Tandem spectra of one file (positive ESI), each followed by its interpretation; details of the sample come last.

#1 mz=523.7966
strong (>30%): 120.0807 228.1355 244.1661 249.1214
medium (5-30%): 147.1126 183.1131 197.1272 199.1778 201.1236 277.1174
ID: Low-mass fragments fit 120.0807 C8H10N+. Retention 245 s.

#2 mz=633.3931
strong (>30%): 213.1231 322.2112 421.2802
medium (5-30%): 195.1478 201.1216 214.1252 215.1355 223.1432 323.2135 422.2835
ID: Not annotated. Retention 252 s.

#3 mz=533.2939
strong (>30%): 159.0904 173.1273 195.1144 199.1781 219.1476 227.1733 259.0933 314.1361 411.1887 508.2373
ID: Not annotated. Retention 255 s.

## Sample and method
The study covers: Homo sapiens, Rattus norvegicus
Mass spectrometer: maXis
Preparation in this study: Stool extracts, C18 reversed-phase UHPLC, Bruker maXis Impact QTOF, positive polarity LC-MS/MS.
Sample: material: stool; method: C18 RP-UHPLC, positive mode, Bruker maXis Impact
Dataset: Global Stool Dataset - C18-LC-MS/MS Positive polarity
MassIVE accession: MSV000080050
